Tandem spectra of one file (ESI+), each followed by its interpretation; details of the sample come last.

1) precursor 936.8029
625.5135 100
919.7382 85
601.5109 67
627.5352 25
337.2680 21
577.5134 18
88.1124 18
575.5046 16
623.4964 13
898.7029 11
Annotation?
Best ion formula, uncertain: C60H106NO6+. The call may need more than this one scan. Observed at 9.7 min.

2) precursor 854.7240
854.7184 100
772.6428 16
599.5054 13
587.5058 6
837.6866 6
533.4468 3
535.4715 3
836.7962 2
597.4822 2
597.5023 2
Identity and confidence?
Best ion formula, uncertain: C54H96NO6+. A better scan would help confirm this. Observed at 9.8 min.
Peak assignments: 533.4468 = C33H59NO4+• | 535.4715 = C34H63O4+ | 587.5058 = C38H67O4+ | 599.5054 = C39H67O4+ | 772.6428 = C48H86NO6+ loss of C6H10 | 854.7184 = C54H96NO6+ precursor

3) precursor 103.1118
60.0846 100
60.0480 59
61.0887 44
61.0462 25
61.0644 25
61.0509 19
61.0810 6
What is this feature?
Neutral losses: C3H6 to 61.0644. Small ions: 61.0644 C3H9O+. No confident formula. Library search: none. Observed at 18.6 min.

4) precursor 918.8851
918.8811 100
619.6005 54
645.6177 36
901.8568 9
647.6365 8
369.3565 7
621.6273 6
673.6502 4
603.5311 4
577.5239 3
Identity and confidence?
Best ion formula, uncertain: C59H116NO5+. Observed at 11.4 min.
Peak assignments: 577.5239 = C37H69O4+ | 619.6005 = C41H79O3+ | 645.6177 = C43H81O3+ | 647.6365 = C43H83O3+ | 673.6502 = C45H85O3+ | 901.8568 = C59H113O5+ loss of NH3 | 918.8811 = C59H116NO5+ precursor

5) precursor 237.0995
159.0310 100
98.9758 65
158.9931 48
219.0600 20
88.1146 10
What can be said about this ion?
Probably not a sample metabolite as such: calcium adduct ion, CaC6H19N3O4+. Observed at 18.3 min.

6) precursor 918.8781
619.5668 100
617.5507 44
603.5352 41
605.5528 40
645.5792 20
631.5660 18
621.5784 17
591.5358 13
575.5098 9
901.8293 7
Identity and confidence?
Best ion formula, uncertain: C59H116NO5+. Observed at 10.9 min.
Peak assignments: 591.5358 = C38H71O4+ | 605.5528 = C39H73O4+ | 619.5668 = C40H75O4+

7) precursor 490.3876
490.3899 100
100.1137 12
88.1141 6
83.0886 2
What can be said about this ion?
Best ion formula, uncertain: C30H52NO4+. A better scan would help confirm this. Observed at 11.1 min.

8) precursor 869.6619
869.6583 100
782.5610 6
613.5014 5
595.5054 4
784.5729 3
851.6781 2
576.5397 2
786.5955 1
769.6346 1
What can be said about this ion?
Composition C55H90NaO6+; not identified further. Another ion of the same compound would help confirm this. Observed at 9.6 min.

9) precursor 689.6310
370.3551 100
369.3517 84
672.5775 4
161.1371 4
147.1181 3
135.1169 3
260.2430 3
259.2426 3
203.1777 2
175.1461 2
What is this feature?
Candidate ion formulas, none certain: C42H81N4O3+ 0.54. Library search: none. Observed at 10.4 min.

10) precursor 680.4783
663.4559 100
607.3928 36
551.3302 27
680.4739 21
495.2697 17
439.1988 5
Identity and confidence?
Likely Tris(2,4-di-tert-butylphenyl)phosphate, CC(C)(C)c1ccc(OP(=O)(Oc2ccc(C(C)(C)C)cc2C(C)(C)C)Oc2ccc(C(C)(C)C)cc2C(C)(C)C)c(C(C)(C)C)c1 (C42H63O4P, [M+NH4]+). Likely class: Organic phosphoric acids and derivatives. Observed at 13.1 min.
Ranked candidates for C42H63O4P [M+NH4]+: Tris(2,4-di-tert-butylphenyl)phosphate, CC(C)(C)c1ccc(OP(=O)(Oc2ccc(C(C)(C)C)cc2C(C)(C)C)Oc2ccc(C(C)(C)C)cc2C(C)(C)C)c(C(C)(C)C)c1: 73% | tris(3,5-ditert-butylphenyl) phosphate, CC(C)(C)c1cc(OP(=O)(Oc2cc(C(C)(C)C)cc(C(C)(C)C)c2)Oc2cc(C(C)(C)C)cc(C(C)(C)C)c2)cc(C(C)(C)C)c1: 4% | none of these: 23%
Peak assignments: 495.2697 = C30H40O4P+ loss of C12H27N | 551.3302 = C34H48O4P+ loss of C8H19N | 607.3928 = C38H56O4P+ loss of C4H11N | 663.4559 = C42H64O4P+ loss of NH3 | 680.4739 = C42H67NO4P+ precursor

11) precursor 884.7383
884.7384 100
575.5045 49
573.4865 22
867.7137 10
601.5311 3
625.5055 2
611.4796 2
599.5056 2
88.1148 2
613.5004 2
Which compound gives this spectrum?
Best ion formula, uncertain: C55H98NO7+. Observed at 9.5 min.
Peak assignments: 573.4865 = C37H65O4+ | 575.5045 = C37H67O4+ | 599.5056 = C39H67O4+ | 625.5055 = C37H69O7+ | 867.7137 = C55H95O7+ loss of NH3 | 884.7384 = C55H98NO7+ precursor

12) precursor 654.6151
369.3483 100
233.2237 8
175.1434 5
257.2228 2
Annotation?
Composition C44H80NO2+; not identified further. A better scan would help confirm this. Observed at 10.9 min.

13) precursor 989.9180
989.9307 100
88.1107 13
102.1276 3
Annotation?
Best ion formula, uncertain: C62H121N2O6+. Another ion of the same compound would help confirm this. Observed at 10.9 min.

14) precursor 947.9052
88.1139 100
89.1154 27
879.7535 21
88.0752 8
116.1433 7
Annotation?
Small ions: 116.1433 C7H18N+, 88.0752 C4H10NO+. No confident formula. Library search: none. Observed at 10.4 min.

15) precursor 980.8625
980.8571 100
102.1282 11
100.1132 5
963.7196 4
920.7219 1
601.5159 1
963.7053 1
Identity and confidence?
Small ions: 102.1282 C6H16N+, 100.1132 C6H14N+. No confident formula. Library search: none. Observed at 10.1 min.

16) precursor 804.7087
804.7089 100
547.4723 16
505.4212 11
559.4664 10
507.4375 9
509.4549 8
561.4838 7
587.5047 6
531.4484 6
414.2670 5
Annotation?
Composition C50H94NO6+; not identified further. Observed at 9.8 min.

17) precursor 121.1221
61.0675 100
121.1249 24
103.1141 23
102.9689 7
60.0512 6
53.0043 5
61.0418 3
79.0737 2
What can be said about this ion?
Best ion formula, uncertain: C6H17O2+. Much of the strong signal is not assigned to this ion. Observed at 18.7 min.

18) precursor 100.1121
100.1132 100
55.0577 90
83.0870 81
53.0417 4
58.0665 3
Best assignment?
Composition C6H14N+; not identified further. Observed at 11.2 min.

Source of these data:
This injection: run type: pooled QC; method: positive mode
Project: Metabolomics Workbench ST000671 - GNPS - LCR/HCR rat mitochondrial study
Tags: Metabolomics Workbench, ST000671, MS analysis
